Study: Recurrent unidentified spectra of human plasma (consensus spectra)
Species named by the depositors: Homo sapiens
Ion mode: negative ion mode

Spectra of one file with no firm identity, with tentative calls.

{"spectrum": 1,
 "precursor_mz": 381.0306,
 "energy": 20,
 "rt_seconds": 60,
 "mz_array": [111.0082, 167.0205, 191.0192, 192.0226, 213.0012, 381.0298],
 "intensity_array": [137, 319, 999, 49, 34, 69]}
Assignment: Fragments with one fitting formula: 111.0082 C5H3O3-. Tentative formulas, best first: C11H8F3N4O8- 0.10.

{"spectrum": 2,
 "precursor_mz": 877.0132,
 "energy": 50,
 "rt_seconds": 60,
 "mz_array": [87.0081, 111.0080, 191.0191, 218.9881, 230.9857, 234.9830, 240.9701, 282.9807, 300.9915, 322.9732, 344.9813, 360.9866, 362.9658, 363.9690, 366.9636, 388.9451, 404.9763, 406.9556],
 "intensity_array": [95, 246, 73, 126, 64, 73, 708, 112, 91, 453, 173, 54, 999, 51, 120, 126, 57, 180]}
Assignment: Fragments with one fitting formula: 111.0080 C5H3O3-, 87.0081 C3H3O3-.

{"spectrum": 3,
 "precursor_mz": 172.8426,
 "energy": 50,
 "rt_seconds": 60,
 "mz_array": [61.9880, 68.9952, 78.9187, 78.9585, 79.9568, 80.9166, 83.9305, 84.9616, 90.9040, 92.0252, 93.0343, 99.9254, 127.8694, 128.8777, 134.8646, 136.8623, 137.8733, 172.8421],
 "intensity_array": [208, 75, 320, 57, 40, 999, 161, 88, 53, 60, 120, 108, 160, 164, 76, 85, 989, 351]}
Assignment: Reads as inorganic or metal-containing ion. (p = 0.80)

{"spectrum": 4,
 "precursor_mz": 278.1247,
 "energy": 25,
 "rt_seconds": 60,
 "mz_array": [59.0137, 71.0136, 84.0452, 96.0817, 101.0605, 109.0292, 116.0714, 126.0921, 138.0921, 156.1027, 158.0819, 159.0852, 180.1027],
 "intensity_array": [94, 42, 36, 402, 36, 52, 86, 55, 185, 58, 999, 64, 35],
 "assignment": ["C2H3O2-", "C3H3O2-", "", "C6H10N- loss of C5H10O7", "", "C6H5O2- loss of C5H15NO5", "C5H10NO2- loss of C6H10O5", "C7H12NO- loss of C4H8O6", "C8H12NO- loss of C3H8O6", "C8H14NO2- loss of C3H6O5", "C7H12NO3- loss of C4H8O4", "", ""]}
Assignment: Composition C11H20NO7-; not identified further. A better scan would help confirm this. (p = 0.97)

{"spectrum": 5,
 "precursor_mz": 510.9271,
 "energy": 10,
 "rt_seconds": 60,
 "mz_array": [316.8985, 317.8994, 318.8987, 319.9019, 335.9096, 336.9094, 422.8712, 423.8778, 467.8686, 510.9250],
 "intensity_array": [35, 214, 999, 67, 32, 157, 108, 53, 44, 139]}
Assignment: Reads as inorganic or metal-containing ion. (p = 0.65)

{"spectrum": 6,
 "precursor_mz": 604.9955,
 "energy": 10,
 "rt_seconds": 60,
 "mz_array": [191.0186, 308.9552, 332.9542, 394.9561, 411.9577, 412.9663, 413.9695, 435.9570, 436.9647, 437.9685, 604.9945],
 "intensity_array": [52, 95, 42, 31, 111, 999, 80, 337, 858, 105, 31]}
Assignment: Reads as inorganic or metal-containing ion. (p = 0.65)

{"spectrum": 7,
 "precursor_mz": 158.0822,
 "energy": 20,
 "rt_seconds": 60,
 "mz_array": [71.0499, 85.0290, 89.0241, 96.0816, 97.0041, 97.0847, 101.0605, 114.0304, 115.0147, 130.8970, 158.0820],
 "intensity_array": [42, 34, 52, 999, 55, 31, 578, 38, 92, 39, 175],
 "assignment": ["C4H7O- loss of C3H5NO2", "", "C3H5O3- loss of C4H7N", "C6H10N- loss of CH2O3", "", "", "C5H9O2- loss of C2H3NO", "", "", "", "C7H12NO3- precursor"]}
Assignment: Likely formula C7H13NO3 ([M-H]-, ion C7H12NO3-). (p = 0.81)

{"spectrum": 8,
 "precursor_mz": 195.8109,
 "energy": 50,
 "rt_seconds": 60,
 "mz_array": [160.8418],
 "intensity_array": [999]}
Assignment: Reads as inorganic or metal-containing ion. (p = 0.80)

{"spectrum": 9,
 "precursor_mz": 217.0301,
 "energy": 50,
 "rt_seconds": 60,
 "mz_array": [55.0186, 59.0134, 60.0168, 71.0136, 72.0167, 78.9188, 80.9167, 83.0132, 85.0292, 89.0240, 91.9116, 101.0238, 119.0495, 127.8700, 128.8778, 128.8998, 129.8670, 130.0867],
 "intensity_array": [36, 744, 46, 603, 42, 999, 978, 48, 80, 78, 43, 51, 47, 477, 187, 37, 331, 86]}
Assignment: Fragments with one fitting formula: 101.0238 C4H5O3-, 89.0240 C3H5O3-, 85.0292 C4H5O2-, 71.0136 C3H3O2-, 59.0134 C2H3O2-.

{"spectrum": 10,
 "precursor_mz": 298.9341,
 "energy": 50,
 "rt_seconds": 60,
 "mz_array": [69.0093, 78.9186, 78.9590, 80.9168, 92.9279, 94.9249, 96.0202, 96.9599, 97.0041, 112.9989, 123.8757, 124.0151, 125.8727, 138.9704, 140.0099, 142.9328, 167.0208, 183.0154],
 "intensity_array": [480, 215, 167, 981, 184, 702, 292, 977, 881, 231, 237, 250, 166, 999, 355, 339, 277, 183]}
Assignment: Reads as inorganic or metal-containing ion. (p = 0.65)

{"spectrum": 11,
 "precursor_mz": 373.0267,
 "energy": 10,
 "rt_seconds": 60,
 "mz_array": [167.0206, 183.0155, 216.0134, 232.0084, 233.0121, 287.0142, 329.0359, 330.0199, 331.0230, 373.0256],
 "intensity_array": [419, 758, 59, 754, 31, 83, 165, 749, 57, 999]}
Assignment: Losses from the precursor: HNCO to 330.0199, CO2 to 329.0359, C2H8NO4P to 232.0084.

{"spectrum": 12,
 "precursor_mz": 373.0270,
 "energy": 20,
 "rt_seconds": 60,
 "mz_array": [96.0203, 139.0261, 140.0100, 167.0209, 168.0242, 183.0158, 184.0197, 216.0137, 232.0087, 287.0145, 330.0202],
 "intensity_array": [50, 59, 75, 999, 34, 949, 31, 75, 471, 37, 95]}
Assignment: Losses from the precursor: C2H8NO4P to 232.0087. Fragments with one fitting formula: 96.0203 C3H2N3O-. Tentative formulas, best first: C11H9N4O11- 0.37.

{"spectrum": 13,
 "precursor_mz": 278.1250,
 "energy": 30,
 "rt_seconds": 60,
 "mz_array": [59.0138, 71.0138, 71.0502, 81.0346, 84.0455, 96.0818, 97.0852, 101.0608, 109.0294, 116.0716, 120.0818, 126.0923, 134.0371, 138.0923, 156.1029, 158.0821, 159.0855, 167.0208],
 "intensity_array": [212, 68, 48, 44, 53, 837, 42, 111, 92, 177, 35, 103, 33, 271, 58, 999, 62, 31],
 "assignment": ["C2H3O2-", "C3H3O2-", "C4H7O-", "C5H5O- loss of C6H15NO6", "C4H6NO- loss of C7H14O6", "C6H10N- loss of C5H10O7", "", "C5H9O2- loss of C6H11NO5", "C6H5O2- loss of C5H15NO5", "C5H10NO2- loss of C6H10O5", "", "C7H12NO- loss of C4H8O6", "", "C8H12NO- loss of C3H8O6", "C8H14NO2- loss of C3H6O5", "C7H12NO3- loss of C4H8O4", "", ""]}
Assignment: Likely formula C11H21NO7 ([M-H]-, ion C11H20NO7-). A better scan would help confirm this. (p = 0.89).
Chance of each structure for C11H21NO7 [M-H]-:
- CC(C)C(NC(C=O)C(O)C(O)C(O)CO)C(=O)O (0.26)
- CC(C)C(NC1OC(CO)C(O)C(O)C1O)C(=O)O (0.16)
- none of these (0.58)

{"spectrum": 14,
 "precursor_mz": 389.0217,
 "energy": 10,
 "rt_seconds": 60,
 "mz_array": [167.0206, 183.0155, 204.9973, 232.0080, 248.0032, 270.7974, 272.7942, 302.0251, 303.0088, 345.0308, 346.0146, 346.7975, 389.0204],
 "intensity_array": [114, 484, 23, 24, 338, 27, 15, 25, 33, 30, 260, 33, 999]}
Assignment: Losses from the precursor: HNCO to 346.0146, C2H8NO4P to 248.0032.

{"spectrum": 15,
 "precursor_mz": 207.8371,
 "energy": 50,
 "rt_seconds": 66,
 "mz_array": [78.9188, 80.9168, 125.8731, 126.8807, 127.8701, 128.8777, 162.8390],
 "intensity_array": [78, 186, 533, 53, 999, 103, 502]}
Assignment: Reads as inorganic or metal-containing ion. (p = 0.80)

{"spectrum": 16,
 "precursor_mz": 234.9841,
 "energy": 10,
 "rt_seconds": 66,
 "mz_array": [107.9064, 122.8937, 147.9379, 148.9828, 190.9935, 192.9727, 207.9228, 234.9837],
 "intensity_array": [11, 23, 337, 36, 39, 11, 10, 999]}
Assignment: Reads as inorganic or metal-containing ion. (p = 0.80)

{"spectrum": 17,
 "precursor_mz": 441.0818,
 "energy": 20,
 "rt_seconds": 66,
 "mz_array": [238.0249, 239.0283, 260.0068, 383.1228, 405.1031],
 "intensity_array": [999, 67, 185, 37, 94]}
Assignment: Tentative formulas, best first: C17H18ClN4O8- 0.12.

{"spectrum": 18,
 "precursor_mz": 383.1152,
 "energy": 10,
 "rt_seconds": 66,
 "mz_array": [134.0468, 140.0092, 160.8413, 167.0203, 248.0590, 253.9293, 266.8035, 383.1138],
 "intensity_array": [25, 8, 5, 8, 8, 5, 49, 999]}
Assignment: Ion formula probably C14H19N6O5S-.

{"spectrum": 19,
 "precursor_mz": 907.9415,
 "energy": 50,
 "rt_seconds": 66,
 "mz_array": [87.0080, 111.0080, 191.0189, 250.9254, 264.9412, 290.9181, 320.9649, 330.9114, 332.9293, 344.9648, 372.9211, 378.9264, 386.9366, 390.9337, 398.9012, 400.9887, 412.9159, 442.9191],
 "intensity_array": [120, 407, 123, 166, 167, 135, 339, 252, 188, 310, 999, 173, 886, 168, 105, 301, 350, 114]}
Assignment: Fragments with one fitting formula: 111.0080 C5H3O3-, 87.0080 C3H3O3-.

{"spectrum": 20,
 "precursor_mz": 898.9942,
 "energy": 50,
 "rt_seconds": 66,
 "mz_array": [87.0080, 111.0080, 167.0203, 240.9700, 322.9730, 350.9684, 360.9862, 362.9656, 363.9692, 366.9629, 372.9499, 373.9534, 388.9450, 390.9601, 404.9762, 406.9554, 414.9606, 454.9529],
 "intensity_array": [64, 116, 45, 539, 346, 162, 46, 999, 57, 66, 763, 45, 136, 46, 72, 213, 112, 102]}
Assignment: Fragments with one fitting formula: 111.0080 C5H3O3-, 87.0080 C3H3O3-.

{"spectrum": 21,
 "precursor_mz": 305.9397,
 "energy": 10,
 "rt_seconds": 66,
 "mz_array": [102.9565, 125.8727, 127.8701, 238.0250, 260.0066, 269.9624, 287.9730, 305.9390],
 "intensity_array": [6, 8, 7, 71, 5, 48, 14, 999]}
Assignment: Reads as inorganic or metal-containing ion. (p = 0.65)

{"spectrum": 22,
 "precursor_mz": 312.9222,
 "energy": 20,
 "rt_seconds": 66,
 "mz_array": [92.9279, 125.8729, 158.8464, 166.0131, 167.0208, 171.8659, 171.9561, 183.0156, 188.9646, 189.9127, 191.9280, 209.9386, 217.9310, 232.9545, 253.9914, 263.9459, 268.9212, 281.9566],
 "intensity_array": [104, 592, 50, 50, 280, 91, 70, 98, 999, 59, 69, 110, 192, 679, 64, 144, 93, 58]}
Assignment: Reads as inorganic or metal-containing ion. (p = 0.80)

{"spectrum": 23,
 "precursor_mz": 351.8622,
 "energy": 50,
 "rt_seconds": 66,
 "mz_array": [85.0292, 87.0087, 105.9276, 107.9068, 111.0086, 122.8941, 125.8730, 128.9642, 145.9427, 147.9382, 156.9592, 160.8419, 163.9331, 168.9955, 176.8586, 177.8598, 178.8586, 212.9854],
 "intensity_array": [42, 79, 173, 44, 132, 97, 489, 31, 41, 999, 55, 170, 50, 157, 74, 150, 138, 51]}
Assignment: Reads as inorganic or metal-containing ion. (p = 0.65)

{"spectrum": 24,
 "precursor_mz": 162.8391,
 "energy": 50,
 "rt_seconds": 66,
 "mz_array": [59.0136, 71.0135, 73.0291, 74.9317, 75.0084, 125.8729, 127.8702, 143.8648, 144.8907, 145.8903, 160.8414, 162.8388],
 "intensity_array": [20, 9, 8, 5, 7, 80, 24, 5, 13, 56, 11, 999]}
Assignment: Reads as inorganic or metal-containing ion. (p = 0.80)

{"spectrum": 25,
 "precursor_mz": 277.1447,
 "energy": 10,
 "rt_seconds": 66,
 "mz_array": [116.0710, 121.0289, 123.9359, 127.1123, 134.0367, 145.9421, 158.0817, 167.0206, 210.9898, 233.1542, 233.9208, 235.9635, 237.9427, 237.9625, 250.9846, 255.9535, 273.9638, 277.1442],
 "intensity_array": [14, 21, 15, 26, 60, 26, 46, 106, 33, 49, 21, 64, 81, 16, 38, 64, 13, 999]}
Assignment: Composition C16H21O4-; not identified further.
